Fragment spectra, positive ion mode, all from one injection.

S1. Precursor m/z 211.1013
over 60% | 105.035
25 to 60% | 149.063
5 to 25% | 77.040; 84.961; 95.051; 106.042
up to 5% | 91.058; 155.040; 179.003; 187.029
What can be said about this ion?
Formula candidates: C8H19O4S+ 0.25. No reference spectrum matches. Elutes at 5.0 min.

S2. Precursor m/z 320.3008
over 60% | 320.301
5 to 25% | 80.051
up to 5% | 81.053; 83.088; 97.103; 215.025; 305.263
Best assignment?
By mass alone: 83.088 C6H11+, 80.051 C5H6N+. No confident formula. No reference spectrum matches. Elutes at 5.3 min.

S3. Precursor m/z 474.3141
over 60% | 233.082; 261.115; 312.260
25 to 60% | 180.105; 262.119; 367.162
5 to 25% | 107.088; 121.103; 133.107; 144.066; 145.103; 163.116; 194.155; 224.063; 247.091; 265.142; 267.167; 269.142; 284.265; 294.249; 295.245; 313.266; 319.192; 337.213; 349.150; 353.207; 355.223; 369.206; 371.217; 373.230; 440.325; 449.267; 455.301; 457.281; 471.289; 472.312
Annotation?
Neutral losses: C6H10O5 to 312.260, C6H12O6 to 294.249. By mass alone: 121.103 C9H13+. No confident formula. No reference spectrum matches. Elutes at 5.3 min.

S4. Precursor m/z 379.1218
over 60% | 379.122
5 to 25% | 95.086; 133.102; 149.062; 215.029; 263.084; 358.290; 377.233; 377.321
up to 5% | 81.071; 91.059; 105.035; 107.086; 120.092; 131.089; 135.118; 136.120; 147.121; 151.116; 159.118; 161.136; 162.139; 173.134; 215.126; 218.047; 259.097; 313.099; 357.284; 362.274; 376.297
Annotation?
By mass alone: 135.118 C10H15+, 95.086 C7H11+, 81.071 C6H9+. No confident formula. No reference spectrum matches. Elutes at 5.6 min.

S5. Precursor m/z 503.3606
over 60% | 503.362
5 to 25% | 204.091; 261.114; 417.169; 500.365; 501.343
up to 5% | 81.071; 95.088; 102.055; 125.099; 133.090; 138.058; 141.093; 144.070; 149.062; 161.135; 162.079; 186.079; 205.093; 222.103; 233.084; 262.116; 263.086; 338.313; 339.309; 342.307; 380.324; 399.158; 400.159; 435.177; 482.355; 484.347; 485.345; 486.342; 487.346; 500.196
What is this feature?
By mass alone: 102.055 C4H8NO2+, 81.071 C6H9+. No confident formula. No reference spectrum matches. Elutes at 5.7 min.

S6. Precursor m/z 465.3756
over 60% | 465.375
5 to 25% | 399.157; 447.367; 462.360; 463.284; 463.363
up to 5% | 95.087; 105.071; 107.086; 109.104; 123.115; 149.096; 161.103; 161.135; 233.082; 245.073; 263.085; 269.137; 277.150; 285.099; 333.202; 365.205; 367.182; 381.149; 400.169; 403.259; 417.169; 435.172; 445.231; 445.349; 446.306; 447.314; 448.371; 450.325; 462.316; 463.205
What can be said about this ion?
Neutral losses: H2O to 447.367. By mass alone: 95.087 C7H11+. No confident formula. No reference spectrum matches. Elutes at 5.7 min.

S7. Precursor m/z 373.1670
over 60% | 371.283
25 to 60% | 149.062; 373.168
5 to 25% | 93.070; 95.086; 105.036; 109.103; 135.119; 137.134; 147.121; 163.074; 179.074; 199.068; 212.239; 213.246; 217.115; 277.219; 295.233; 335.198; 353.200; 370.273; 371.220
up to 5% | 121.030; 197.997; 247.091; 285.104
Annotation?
By mass alone: 137.134 C10H17+, 93.070 C7H9+. No confident formula. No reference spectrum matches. Elutes at 5.9 min.

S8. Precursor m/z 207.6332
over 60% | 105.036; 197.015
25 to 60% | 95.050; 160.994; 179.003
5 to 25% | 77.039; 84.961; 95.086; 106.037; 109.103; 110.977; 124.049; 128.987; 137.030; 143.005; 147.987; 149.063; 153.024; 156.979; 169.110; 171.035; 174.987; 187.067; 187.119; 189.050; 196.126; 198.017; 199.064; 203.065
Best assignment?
No confident formula. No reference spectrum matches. Elutes at 6.1 min.

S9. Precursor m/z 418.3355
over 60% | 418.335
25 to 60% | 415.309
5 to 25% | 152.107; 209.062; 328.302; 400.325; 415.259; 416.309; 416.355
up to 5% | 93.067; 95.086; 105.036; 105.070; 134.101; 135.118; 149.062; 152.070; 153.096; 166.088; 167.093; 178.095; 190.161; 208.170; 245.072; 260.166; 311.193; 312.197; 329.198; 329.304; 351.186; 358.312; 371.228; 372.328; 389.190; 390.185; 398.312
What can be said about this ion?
Neutral losses: H2O to 400.325, CH2O2 to 372.328. By mass alone: 135.118 C10H15+. No confident formula. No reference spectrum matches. Elutes at 6.4 min.

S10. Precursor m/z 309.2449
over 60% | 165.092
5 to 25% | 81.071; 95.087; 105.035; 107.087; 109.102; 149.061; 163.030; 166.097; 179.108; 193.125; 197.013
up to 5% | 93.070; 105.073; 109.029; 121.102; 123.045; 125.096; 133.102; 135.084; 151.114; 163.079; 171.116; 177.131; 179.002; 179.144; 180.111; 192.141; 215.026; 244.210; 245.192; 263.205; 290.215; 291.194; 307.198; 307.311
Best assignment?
Composition C19H33O3+; not identified further. This scan alone may not settle the call. Elutes at 6.4 min.
Fragment ions: 179.108 C11H15O2+; 165.092 C10H13O2+; 149.061 C9H9O2+; 109.102 C8H13+; 107.087 C8H11+; 105.035 C7H5O+; 95.087 C7H11+; 93.070 C7H9+; 81.071 C6H9+

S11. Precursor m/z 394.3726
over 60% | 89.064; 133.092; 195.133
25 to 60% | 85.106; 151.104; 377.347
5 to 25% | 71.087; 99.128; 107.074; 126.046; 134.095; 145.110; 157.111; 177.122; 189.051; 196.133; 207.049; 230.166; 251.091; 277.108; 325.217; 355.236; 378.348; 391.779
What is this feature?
Neutral losses: NH3 to 377.347. By mass alone: 71.087 C5H11+. No confident formula. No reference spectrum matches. Elutes at 7.4 min.

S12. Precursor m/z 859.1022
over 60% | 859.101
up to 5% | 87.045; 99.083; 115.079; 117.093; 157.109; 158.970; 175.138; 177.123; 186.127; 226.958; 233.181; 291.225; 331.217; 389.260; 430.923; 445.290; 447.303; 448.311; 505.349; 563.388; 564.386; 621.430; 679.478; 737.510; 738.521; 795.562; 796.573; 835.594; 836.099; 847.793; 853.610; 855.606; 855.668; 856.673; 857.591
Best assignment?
By mass alone: 117.093 C6H13O2+, 87.045 C4H7O2+. No confident formula. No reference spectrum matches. Elutes at 10.3 min.

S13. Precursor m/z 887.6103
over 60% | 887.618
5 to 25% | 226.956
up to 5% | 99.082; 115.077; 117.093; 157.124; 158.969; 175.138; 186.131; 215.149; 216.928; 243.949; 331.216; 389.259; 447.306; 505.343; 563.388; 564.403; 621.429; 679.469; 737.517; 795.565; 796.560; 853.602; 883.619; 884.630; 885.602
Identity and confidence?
By mass alone: 157.124 C9H17O2+, 115.077 C6H11O2+. No confident formula. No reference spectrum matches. Elutes at 10.5 min.

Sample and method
Species: Homo sapiens
Acquired on: impact
Run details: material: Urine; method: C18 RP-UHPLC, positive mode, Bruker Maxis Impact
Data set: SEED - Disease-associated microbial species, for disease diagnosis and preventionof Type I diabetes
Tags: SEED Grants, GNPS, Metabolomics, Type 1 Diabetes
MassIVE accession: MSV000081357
